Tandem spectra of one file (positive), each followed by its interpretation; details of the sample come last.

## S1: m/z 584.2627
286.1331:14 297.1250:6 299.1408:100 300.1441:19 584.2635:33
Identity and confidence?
Tentative formulas, best first: C35H38NO7+, score 0.09. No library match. Retention time: 5.8 min.

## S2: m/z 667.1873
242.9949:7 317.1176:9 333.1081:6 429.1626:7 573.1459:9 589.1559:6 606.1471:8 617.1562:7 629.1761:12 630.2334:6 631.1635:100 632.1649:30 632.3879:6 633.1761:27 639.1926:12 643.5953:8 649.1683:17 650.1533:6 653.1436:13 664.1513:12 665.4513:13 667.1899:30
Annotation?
Losses from the precursor: CO to 639.1926, 2 H2O to 631.1635. Formula: undetermined. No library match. Retention time: 5.8 min.

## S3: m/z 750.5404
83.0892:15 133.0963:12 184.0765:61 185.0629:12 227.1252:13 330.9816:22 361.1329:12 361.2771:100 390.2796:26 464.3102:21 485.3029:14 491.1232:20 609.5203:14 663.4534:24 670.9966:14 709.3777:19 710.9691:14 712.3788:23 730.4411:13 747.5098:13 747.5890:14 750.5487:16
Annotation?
Ion formula C43H77NO7P+; adduct and structure open. This scan alone may not settle the call. Retention time: 6.0 min.

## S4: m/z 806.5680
184.0754:100 185.0783:7 512.8246:5 624.5717:5[C42H74NO2+] 625.5214:5 748.5665:5 749.5057:10[C43H74O8P+ loss of C3H7N] 750.5711:5[C44H81NO6P+ loss of C2O2] 806.5714:24[C46H81NO8P+ (precursor)]
Identity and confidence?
Likely the lipid PC 38:6 (C46H80NO8P, [M+H]+). This scan alone may not settle the call. (p = 0.76). Retention time: 6.0 min.

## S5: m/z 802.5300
95.0857:7[C7H11+] 104.0936:8 125.0007:19[C2H6O4P+] 146.9805:6 148.9826:8 167.9763:6 184.0741:100 185.0764:10 186.0791:7 203.0551:6 295.7883:7 312.2348:9[C21H30NO+] 318.3122:10[C22H40N+] 342.7711:8 385.2836:6[C22H42O3P+] 539.6119:6 673.6391:6 763.3368:6 771.5724:8 798.6280:8 800.6273:14 802.5376:36[C46H77NO8P+ (precursor)]
What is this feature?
Best ion formula, uncertain: C46H77NO8P+. This scan alone may not settle the call. (p = 0.62). Retention time: 6.1 min.

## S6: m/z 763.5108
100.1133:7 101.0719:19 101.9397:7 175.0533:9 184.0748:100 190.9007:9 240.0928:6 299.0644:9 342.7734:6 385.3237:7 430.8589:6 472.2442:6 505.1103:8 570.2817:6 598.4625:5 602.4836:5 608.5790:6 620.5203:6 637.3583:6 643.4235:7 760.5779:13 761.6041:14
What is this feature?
By mass alone: 101.0719 C4H9N2O+, 100.1133 C6H14N+. Formula: undetermined. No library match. Retention time: 6.2 min.

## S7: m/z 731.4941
184.0752:18 219.2175:8 258.0349:5 389.3051:5 392.3102:6 413.2831:7 426.9647:6 444.7278:7 476.7445:8 482.1325:6 575.4702:7 657.3961:6 685.4288:16 686.3942:6 686.4376:68 687.2998:6 687.4429:100[C38H65NaO7P+ loss of C3H8] 688.4387:37 689.4245:6 704.4539:6 717.5912:6 718.5316:7
What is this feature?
Best ion formula, uncertain: C41H73NaO7P+. This ion alone may not settle the call. (p = 0.69). Retention time: 6.3 min.

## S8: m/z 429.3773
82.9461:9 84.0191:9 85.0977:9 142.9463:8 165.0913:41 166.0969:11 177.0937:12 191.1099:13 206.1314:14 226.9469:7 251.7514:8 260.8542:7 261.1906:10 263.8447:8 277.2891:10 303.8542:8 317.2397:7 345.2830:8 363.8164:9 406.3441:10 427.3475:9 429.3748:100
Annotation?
Ion formula C29H49O2+; adduct and structure open. This scan alone may not settle the call. Retention time: 6.6 min.

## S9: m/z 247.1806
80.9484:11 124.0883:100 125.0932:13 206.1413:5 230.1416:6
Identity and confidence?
Tentative formulas, best first: C15H23N2O+, score 0.16. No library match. Retention time: 6.7 min.

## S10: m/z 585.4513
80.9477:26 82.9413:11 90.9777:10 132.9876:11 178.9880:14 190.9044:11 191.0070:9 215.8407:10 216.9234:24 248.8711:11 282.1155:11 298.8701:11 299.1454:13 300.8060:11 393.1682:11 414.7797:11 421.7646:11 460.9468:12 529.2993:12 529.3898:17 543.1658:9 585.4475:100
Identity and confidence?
Losses from the precursor: C4H8 to 529.3898. Formula: undetermined. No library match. Retention time: 7.3 min.

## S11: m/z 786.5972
86.0978:5[C5H12N+] 124.9999:6[C2H6O4P+] 140.9070:4 176.0686:4 184.0763:100[C12H10NO+] 185.0768:13 216.9192:8 227.8524:5 434.9623:5 450.7840:4 647.5548:9 783.5840:7 786.6041:35[C44H85NO8P+ (precursor)]
Identity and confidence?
Best ion formula, uncertain: C44H85NO8P+. Class: Glycerophospholipids. (p = 0.84). Retention time: 7.4 min.

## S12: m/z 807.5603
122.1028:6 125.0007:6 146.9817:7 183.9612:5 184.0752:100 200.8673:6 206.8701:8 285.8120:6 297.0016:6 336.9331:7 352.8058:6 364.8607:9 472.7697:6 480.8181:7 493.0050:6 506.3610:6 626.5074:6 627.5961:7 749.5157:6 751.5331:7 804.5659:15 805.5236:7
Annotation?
Best ion formula, uncertain: C43H81N2NaO8P+. This ion alone may not settle the call. (p = 0.69). Retention time: 7.4 min.

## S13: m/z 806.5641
125.0020:10 146.9843:37[C4H4O4P+] 164.9206:8 184.0751:100 185.0766:18 235.2037:9[C16H27O+] 263.0250:8 274.9663:12 496.3380:15 520.0518:11 601.5062:9 624.5658:16 625.5258:13 625.5656:10 721.2748:9 738.5276:8 759.5410:9[C45H76O7P+ loss of CH5NO] 802.5278:13 804.4272:13 804.5383:11 804.5972:9 806.5698:23[C46H81NO8P+ (precursor)]
Best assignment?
Best ion formula, uncertain: C46H81NO8P+. (p = 0.62). Retention time: 7.4 min.

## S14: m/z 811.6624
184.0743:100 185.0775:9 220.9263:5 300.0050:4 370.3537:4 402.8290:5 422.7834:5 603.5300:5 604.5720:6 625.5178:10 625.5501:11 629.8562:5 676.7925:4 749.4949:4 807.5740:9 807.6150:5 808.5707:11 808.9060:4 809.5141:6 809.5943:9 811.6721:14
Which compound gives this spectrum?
A weak lead: SM 42:3;O2, C47H91N2O6P, [M+H]+. (p = 0.58). Retention time: 7.4 min.

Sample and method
Organism: Homo sapiens
MS platform: maXis
Preparation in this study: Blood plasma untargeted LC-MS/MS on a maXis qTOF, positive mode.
Clinical group: before antibiotics
Method: LC-MS/MS positive mode maXis
Material: blood plasma
Time: 000 min after dosing
Treatment: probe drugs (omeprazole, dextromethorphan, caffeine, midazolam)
Project: INN - Drug Metabolism Blood
Keywords: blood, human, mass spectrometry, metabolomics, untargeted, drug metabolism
